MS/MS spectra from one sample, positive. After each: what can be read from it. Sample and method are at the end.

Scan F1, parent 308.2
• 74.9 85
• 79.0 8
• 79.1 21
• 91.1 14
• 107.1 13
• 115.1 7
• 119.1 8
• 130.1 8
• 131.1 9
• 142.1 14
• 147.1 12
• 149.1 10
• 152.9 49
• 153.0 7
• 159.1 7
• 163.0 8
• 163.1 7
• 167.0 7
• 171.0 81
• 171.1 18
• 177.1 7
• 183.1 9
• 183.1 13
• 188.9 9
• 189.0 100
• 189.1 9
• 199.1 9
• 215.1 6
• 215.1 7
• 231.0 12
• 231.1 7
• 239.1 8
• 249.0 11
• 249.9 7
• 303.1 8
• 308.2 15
Tentative composition C17H26NO4+. This scan alone may not settle the call. Elutes at 179 s.

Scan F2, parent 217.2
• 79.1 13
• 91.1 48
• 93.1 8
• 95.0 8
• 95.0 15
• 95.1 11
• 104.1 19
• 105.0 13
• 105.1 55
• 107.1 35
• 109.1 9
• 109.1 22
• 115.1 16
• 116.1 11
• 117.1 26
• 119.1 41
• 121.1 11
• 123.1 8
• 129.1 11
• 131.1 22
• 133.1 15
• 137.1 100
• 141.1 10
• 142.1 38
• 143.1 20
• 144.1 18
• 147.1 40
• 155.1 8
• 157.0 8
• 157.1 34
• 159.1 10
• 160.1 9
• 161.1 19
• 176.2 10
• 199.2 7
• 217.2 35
Main product ions: 147.1 C11H15+, 137.1 C9H13O+, 105.1 C8H9+, 91.1 C7H7+. Composition C15H21O+; not identified further. Elutes at 190 s.
Ranked candidates for C15H22O2 [M+H-H2O]+: Zizanoic acid, C=C1C2CCC(C(=O)O)C23CCC(C3)C1(C)C: 0.30; not listed: 0.70

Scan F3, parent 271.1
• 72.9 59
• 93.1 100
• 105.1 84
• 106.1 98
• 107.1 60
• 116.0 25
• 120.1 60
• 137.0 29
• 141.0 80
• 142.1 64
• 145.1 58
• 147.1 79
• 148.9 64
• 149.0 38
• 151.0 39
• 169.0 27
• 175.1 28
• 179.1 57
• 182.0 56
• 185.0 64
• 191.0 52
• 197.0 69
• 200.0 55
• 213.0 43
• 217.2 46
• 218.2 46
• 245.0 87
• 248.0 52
Tentative composition C15H20NaO3+. This ion alone may not settle the call. Elutes at 192 s.

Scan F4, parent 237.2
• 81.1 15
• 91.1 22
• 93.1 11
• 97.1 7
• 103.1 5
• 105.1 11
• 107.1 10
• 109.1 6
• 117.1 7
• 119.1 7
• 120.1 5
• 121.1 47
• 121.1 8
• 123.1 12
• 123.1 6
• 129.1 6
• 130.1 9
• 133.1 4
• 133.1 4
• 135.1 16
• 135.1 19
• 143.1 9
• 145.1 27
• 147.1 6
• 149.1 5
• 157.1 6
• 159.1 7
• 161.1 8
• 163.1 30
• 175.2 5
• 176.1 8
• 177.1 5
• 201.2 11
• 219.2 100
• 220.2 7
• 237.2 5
[M+H]+ of C15H24O2; best candidate, uncertain: CC1=CC2C(CC1=O)C(C)CC(O)C2C(C)C. Likely class: Prenol lipids. Elutes at 199 s.
Ranked candidates for C15H24O2 [M+H]+: CC1=CC2C(CC1=O)C(C)CC(O)C2C(C)C: 0.64; not listed: 0.36

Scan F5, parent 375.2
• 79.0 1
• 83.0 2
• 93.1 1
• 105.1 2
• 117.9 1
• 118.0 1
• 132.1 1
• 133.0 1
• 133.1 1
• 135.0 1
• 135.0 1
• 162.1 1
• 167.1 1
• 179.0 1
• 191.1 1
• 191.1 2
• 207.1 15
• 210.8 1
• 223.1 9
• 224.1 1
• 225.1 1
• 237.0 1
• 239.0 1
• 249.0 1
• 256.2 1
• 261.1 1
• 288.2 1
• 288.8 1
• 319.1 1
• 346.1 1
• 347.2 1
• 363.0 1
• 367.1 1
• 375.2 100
Tentative composition C22H31O5+. This scan alone may not settle the call. Elutes at 215 s.

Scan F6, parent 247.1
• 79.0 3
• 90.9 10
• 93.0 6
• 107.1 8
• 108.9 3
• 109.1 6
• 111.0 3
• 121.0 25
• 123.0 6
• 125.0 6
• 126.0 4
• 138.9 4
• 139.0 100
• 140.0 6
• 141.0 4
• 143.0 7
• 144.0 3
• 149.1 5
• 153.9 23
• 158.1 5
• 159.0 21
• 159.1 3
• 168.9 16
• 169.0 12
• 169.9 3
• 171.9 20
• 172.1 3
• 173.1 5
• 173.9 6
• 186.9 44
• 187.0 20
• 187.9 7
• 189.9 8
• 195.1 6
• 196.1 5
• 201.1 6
Composition C15H19O3+; not identified further. Elutes at 221 s.

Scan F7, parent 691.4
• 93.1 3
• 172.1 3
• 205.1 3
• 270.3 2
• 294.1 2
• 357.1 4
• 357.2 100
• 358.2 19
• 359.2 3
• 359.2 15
Tentative composition C40H60NaO8+. Elutes at 245 s.

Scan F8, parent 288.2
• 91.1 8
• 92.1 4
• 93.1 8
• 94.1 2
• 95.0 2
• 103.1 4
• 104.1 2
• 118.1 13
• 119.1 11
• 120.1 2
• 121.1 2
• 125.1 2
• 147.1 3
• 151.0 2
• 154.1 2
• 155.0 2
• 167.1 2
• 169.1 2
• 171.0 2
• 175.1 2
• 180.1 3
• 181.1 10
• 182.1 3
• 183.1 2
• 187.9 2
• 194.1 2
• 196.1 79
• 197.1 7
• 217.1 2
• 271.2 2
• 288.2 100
Fragments: 196.1 C14H14N+, 119.1 C9H11+, 118.1 C8H8N+, 103.1 C8H7+. Tentative composition C21H22N+. Elutes at 262 s.
Ranked candidates for C21H21N [M+H]+: N-phenyl-4-(2-phenylpropan-2-yl)aniline, CC(C)(c1ccccc1)c1ccc(Nc2ccccc2)cc1: 0.23; not listed: 0.77

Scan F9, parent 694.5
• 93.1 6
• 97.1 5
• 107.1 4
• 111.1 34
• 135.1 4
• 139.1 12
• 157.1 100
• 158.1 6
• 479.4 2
Peaks explained: 157.1 C8H13O3+, 139.1 C8H11O2+, 111.1 C7H11O+. Tentative composition C38H64NO10+. Elutes at 268 s.
Ranked candidates: CCC(C(=O)C(C)C(O)C(C)C1OC(CC(=O)O)CCC1C)C1OC2(C=CC(N)C3(CCC(C)(C4CCC(O)C(C)O4)O3)O2)C(C)CC1C as [M+H]+: 0.30; CCC(C(=O)C(C)C(O)C(C)C1OC(CC(=O)O)CCC1C)C1OC2(C=CC(=O)C3(CCC(C)(C4CCCC(C)O4)O3)O2)C(C)CC1C as [M+NH4]+: 0.10; not listed: 0.60

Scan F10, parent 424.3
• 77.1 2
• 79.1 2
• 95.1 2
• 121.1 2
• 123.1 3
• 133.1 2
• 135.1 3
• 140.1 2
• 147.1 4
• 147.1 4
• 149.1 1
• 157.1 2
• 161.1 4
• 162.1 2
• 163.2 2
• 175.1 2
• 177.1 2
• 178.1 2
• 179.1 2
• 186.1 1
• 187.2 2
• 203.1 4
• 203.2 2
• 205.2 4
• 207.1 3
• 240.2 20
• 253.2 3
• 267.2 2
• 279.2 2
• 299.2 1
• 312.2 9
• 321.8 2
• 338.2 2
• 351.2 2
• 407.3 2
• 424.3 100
Tentative composition C24H42NO5+. Elutes at 282 s.

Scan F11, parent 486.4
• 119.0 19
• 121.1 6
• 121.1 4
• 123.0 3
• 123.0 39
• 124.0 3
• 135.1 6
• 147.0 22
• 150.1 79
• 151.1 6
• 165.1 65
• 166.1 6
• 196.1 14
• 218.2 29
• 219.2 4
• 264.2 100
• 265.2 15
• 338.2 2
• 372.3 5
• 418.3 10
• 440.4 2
[M+H]+ of C30H47NO4, probably Melearoride A, CCCCCC1CCC(C)CCCCC(=O)N(C)C(Cc2ccc(OCC=C(C)C)cc2)C(=O)O1. Elutes at 297 s.
Ranked candidates for C30H47NO4 [M+H]+: Melearoride A, CCCCCC1CCC(C)CCCCC(=O)N(C)C(Cc2ccc(OCC=C(C)C)cc2)C(=O)O1: 0.73; not listed: 0.27

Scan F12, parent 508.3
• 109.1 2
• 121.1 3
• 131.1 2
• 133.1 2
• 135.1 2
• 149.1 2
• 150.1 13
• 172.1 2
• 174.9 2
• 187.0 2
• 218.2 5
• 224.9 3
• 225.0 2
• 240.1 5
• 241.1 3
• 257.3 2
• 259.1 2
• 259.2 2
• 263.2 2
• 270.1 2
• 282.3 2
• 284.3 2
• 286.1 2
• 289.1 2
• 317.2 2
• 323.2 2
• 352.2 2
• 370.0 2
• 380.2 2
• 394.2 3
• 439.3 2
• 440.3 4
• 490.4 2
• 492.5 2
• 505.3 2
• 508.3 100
[M+Na]+ of C30H47NO4; best candidate, uncertain: Melearoride A, CCCCCC1CCC(C)CCCCC(=O)N(C)C(Cc2ccc(OCC=C(C)C)cc2)C(=O)O1. This ion alone may not settle the call. Elutes at 298 s.

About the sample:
Acquired on: Maxis II HD Bruker q-TOF
Run type: standard
Data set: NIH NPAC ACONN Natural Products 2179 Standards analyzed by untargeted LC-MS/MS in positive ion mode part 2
Keywords: Standards, Natural Products, NIH, Spectral libraries, Pure compounds
MassIVE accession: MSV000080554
